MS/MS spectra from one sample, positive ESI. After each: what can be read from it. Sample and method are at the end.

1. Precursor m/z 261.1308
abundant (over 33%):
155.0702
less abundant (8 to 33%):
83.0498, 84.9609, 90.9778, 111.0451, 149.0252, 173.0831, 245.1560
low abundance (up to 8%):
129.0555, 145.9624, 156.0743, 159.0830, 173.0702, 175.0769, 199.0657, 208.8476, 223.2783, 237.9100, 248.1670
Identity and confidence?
Probably not a sample metabolite as such: magnesium adduct ion, MgC12H19N3O2+. (p = 0.65). tR 283 s.

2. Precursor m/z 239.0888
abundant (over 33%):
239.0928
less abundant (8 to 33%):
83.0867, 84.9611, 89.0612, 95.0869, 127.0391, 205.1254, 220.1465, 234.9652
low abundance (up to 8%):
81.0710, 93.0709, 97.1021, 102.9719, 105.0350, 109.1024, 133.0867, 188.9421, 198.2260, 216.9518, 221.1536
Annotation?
By mass alone: 133.0867 C6H13O3+, 109.1024 C8H13+, 97.1021 C7H13+, 93.0709 C7H9+, 83.0867 C6H11+, 81.0710 C6H9+. Formula: undetermined. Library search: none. tR 283 s.

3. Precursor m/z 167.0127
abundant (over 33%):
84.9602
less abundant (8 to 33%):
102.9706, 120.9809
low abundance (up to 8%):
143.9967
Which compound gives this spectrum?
Reads as inorganic or metal-containing ion. (p = 0.80). tR 284 s.

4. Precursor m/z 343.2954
abundant (over 33%):
240.2319 [C15H30NO+]
less abundant (8 to 33%):
241.2352
low abundance (up to 8%):
155.0720, 250.9409
What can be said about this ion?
Composition C19H39N2O3+; not identified further. This scan alone may not settle the call. (p = 0.98). tR 285 s.

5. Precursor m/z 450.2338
abundant (over 33%):
155.0701 [C8H11O3+], 433.2065 [C20H33O10+ (NH3 lost)]
less abundant (8 to 33%):
111.0456, 156.0759, 173.0807 [C8H13O4+], 217.1101 [C13H15NO2+•], 389.1869, 434.2095
Annotation?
[M+NH4]+ of C20H32O10, probably 1,4,7,14,17,20-hexaoxacyclohexacosane-8,13,21,26-tetrone, O=C1CCCCC(=O)OCCOCCOC(=O)CCCCC(=O)OCCOCCO1. Likely class: Carboxylic acids and derivatives. (p = 0.73). tR 285 s.
Structure candidates for C20H32O10 [M+NH4]+, most likely first: 1,4,7,14,17,20-hexaoxacyclohexacosane-8,13,21,26-tetrone, O=C1CCCCC(=O)OCCOCCOC(=O)CCCCC(=O)OCCOCCO1: 73%; something else: 27%

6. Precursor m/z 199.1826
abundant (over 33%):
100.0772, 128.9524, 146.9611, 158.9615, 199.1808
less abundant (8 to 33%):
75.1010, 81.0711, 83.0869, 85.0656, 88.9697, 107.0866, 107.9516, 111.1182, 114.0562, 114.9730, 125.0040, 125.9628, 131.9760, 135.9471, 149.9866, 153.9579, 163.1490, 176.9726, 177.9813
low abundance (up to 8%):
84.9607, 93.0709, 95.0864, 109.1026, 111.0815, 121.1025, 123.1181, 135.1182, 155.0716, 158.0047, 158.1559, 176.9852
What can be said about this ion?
By mass alone: 123.1181 C9H15+, 111.0815 C7H11O+, 95.0864 C7H11+, 85.0656 C5H9O+. Formula: undetermined. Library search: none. tR 285 s.

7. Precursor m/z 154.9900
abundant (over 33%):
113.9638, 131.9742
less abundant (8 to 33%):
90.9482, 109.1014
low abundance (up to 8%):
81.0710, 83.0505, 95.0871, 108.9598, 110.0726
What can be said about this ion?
Probably not a sample metabolite as such: iron adduct ion, FeC4H7N2O+. (p = 0.92). tR 286 s.

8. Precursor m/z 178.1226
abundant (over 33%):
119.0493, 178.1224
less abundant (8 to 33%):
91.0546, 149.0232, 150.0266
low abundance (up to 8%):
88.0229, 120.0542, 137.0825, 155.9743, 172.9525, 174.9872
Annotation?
Ion formula probably C11H16NO+. tR 287 s.

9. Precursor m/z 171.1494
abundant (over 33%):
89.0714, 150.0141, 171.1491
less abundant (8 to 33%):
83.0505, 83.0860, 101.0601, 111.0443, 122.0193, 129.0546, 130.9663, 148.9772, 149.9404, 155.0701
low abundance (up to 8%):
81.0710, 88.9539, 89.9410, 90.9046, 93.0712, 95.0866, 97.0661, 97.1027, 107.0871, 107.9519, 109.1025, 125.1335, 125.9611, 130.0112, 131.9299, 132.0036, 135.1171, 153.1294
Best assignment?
Likely formula C9H18N2O ([M+H]+, ion C9H19N2O+). Some main peaks are unassigned, so the spectrum may be mixed. tR 288 s.

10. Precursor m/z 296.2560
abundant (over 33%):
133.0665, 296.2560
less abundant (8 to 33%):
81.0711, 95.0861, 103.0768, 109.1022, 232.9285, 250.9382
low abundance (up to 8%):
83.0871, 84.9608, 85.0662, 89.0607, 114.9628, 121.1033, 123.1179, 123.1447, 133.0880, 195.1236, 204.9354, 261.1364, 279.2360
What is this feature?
Ion formula probably C16H35NNaO2+. This ion alone may not settle the call. tR 288 s.

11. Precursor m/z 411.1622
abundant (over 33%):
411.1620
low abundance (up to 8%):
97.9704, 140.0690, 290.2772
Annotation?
Composition C18H28NaO9+; not identified further. This ion alone may not settle the call. tR 288 s.

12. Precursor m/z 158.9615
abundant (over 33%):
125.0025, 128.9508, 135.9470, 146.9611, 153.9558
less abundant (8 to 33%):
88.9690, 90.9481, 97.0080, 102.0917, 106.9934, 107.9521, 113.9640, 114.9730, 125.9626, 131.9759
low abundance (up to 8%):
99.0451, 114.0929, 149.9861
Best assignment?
Reads as inorganic or metal-containing ion. (p = 0.80). tR 289 s.

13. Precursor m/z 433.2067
abundant (over 33%):
155.0701 [C8H11O3+], 433.2063 [C20H33O10+ precursor]
less abundant (8 to 33%):
111.0443 [C6H7O2+], 156.0736, 173.0807 [C8H13O4+], 217.1068 [C10H17O5+], 389.1806 [C18H29O9+ (C2H4O lost)]
low abundance (up to 8%):
83.0496 [C5H7O+], 129.0547 [C6H9O3+]
Best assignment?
Tentatively 1,4,7,14,17,20-hexaoxacyclohexacosane-8,13,21,26-tetrone, O=C1CCCCC(=O)OCCOCCOC(=O)CCCCC(=O)OCCOCCO1 (C20H32O10, [M+H]+). Likely class: Carboxylic acids and derivatives. (p = 0.67). tR 289 s.
Structure candidates for C20H32O10 [M+H]+, most likely first: 1,4,7,14,17,20-hexaoxacyclohexacosane-8,13,21,26-tetrone, O=C1CCCCC(=O)OCCOCCOC(=O)CCCCC(=O)OCCOCCO1: 67%; something else: 33%

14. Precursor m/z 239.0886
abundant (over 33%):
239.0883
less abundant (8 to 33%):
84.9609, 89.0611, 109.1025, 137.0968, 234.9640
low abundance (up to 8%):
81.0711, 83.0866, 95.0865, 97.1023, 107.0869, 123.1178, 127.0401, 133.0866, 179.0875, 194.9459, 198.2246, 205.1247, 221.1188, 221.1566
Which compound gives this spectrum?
Composition C10H16NaO5+; not identified further. This ion alone may not settle the call. tR 289 s.

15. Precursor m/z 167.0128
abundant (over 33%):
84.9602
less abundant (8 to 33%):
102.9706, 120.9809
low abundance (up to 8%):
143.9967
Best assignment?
Reads as inorganic or metal-containing ion. (p = 0.80). tR 290 s.

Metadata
Sample origin: Homo sapiens
Mass spectrometer: Q Exactive
Preparation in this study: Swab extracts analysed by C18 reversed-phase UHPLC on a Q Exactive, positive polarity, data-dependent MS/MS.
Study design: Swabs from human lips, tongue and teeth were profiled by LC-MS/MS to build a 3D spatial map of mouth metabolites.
Method: C18 RP-UHPLC, Q Exactive, positive mode
Material: mouth swab
Study: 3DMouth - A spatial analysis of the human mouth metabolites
Tags: Human, Swab, Mouth, Teeth
